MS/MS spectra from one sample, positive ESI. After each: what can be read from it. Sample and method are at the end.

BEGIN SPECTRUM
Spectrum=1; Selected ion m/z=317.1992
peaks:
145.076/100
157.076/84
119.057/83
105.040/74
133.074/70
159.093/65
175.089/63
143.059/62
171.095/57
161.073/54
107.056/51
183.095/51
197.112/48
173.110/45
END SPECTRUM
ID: No formula scored well. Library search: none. tR 1.6 min.

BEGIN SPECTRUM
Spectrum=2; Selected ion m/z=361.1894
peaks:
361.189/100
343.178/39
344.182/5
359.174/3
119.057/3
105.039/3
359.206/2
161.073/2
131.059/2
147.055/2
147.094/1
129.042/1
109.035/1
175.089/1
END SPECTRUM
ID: Losses from the precursor: H2O to 343.178. Peaks explained: 343.178 C21H24N2NaO+, 147.055 C8H7N2O+, 119.057 C5H8N2Na+. Tentative composition C21H26N2NaO2+. Confidence 0.51. tR 1.6 min.

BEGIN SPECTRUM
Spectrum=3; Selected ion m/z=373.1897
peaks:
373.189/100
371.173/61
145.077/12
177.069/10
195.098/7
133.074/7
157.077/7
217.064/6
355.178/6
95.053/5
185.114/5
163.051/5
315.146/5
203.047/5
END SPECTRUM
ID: No formula scored well. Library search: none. tR 1.7 min.

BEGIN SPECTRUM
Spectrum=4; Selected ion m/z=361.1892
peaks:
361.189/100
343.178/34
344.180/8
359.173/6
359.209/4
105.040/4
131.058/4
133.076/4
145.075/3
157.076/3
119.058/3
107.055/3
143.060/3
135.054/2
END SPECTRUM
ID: Losses from the precursor: H2O to 343.178. Main product ions: 343.178 C21H24N2NaO+, 143.060 C9H7N2+, 119.058 C5H8N2Na+. Tentative composition C21H26N2NaO2+. Confidence 0.51. tR 1.7 min.

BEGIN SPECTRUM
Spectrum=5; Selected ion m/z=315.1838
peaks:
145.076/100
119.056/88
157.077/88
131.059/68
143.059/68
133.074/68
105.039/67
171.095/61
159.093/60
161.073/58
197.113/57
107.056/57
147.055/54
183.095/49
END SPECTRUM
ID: No formula scored well. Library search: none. tR 1.7 min.

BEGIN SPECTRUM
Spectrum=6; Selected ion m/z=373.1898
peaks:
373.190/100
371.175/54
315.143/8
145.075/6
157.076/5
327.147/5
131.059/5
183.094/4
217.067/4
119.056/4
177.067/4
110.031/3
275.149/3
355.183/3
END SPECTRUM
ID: No formula scored well. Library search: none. tR 1.7 min.

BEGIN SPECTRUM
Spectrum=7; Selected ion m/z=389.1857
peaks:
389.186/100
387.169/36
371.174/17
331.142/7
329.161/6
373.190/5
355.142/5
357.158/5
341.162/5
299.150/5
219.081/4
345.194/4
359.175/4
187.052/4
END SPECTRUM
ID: Losses from the precursor: H2O to 371.174, CH2O to 359.175, CH4O to 357.158. Tentative composition C19H26ClN6O+. A better scan would help confirm this. tR 1.7 min.

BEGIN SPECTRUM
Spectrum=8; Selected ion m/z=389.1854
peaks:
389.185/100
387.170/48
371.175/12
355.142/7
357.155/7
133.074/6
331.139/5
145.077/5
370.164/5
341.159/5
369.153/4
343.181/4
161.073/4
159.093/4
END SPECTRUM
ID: Tentative composition C19H26ClN6O+. A better scan would help confirm this. tR 1.7 min.

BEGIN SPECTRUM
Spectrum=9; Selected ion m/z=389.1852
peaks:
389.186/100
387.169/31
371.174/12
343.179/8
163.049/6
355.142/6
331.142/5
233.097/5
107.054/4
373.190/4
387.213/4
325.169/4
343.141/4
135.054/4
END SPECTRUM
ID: Losses from the precursor: H2O to 371.174. Tentative composition C19H26ClN6O+. A better scan would help confirm this. tR 1.7 min.

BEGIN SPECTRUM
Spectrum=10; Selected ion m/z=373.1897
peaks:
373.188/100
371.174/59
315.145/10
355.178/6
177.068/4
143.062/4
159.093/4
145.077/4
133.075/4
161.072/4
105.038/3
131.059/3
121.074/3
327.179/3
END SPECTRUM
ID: Formula candidates: C17H30N2O5P+, score 0.13. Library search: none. tR 1.7 min.

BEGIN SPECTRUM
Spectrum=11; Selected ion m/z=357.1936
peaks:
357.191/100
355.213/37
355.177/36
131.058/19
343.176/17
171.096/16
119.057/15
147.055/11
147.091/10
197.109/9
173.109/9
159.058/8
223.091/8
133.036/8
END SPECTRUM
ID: No formula scored well. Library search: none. tR 1.8 min.

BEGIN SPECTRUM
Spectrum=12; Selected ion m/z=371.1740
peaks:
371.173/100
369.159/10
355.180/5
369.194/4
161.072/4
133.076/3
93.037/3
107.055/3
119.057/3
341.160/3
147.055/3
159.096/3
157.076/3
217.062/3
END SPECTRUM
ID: No formula scored well. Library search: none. tR 1.8 min.

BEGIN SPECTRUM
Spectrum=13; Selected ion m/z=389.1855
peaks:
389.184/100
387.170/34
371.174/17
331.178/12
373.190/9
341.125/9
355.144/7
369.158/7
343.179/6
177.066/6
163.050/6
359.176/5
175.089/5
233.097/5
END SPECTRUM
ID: Losses from the precursor: H2O to 371.174, CH2O2 to 343.179. No formula scored well. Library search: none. tR 1.8 min.

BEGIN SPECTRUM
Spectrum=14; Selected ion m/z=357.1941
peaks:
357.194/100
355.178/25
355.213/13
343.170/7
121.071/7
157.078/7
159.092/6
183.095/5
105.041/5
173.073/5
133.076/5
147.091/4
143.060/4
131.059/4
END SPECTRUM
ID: Fragments with one fitting formula: 143.060 C9H7N2+. No formula scored well. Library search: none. tR 1.8 min.

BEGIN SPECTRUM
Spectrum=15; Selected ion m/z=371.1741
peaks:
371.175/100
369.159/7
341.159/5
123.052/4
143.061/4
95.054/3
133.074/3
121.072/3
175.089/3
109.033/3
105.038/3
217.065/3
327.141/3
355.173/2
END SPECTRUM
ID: Fragments with one fitting formula: 143.061 C9H7N2+. No formula scored well. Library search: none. tR 1.8 min.

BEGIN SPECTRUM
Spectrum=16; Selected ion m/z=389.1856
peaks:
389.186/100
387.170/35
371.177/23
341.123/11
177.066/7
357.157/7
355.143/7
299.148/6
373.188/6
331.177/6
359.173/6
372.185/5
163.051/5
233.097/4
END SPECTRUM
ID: Losses from the precursor: CH2O to 359.173. No formula scored well. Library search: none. tR 1.8 min.

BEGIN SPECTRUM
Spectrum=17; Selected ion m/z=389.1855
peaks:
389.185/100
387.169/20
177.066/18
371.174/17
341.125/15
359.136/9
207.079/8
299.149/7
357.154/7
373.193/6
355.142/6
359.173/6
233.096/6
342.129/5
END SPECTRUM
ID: Losses from the precursor: H2O to 371.174. No formula scored well. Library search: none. tR 1.9 min.

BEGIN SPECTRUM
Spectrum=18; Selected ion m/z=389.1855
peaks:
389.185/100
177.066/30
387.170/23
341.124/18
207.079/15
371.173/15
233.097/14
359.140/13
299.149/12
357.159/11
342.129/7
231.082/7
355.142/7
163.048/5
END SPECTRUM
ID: Losses from the precursor: CH4O to 357.159. No formula scored well. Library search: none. tR 1.9 min.

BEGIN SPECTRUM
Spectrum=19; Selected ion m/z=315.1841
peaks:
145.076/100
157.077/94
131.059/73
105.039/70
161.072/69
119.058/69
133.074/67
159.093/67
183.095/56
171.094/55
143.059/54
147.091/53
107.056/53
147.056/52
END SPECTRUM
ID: No formula scored well. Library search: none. tR 1.9 min.

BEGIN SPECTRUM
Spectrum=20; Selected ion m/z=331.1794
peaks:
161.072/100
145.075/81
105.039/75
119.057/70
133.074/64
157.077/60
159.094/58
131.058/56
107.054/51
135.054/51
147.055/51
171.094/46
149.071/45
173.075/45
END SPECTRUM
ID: No formula scored well. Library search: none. tR 1.9 min.

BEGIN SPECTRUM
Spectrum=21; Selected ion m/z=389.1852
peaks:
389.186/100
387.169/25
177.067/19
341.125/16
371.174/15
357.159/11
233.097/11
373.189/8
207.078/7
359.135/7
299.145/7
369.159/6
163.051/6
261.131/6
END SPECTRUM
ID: Losses from the precursor: H2O to 371.174, CH4O to 357.159. No formula scored well. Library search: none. tR 1.9 min.

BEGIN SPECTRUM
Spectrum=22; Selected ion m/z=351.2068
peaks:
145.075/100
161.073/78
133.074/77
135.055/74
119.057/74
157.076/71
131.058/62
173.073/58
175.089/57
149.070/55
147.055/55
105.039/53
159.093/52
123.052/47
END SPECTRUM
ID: No formula scored well. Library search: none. tR 2.0 min.

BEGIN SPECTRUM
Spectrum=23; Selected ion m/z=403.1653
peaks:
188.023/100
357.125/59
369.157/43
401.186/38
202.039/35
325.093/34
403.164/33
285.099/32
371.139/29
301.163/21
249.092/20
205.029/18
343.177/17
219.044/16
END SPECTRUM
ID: Losses from the precursor: CH4O to 371.139. No formula scored well. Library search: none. tR 2.0 min.

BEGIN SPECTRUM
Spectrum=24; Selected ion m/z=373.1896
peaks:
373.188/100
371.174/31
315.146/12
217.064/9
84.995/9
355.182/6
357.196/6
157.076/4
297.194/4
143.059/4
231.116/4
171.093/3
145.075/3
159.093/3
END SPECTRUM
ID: No formula scored well. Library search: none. tR 2.0 min.

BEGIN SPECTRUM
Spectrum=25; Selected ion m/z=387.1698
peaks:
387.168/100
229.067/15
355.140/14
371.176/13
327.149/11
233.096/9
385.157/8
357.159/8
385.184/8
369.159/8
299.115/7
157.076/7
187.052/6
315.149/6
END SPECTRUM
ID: Losses from the precursor: H2O to 369.159, CH2O to 357.159, C2H4O2 to 327.149. No formula scored well. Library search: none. tR 2.0 min.

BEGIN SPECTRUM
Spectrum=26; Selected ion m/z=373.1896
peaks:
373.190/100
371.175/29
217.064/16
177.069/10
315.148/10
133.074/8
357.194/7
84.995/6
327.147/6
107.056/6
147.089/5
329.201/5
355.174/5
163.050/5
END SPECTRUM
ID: Losses from the precursor: C2H6O to 327.147. No formula scored well. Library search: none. tR 2.0 min.

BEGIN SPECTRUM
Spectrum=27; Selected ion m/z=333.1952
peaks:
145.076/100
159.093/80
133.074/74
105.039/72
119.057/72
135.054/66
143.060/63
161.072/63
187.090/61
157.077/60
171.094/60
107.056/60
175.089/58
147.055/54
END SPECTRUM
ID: Fragments with one fitting formula: 143.060 C9H7N2+. No formula scored well. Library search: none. tR 2.0 min.

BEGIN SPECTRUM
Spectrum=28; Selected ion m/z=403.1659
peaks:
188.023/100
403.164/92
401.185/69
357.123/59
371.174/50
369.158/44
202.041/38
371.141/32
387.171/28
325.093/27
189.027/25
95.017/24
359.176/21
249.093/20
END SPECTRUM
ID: Losses from the precursor: CO2 to 359.176, C2H6O to 357.123. No formula scored well. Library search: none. tR 2.0 min.

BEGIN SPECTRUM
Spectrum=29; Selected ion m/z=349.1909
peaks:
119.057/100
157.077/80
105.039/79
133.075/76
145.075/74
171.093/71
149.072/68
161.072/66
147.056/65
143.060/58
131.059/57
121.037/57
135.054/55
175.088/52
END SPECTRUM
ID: Fragments with one fitting formula: 143.060 C9H7N2+. No formula scored well. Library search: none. tR 2.0 min.

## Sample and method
Sample origin: Sarcophyton glaucum
Instrument: maXis
Study design: Soft coral Sarcophyton colonies were collected at many reef sites and extracted for untargeted LC-MS/MS metabolomics. The design allows comparison of chemistry between two species and between genetic clades of S. glaucum.
Material: soft coral tissue, dried
Extract: dichloromethane-methanol (1:1)
Genotype: clade D
Method: C18 reverse phase, ESI positive, maXis
Latitude and longitude as deposited: 7.54 N, 134.47 E
Data set: Sarcophyton coral samples from Palau
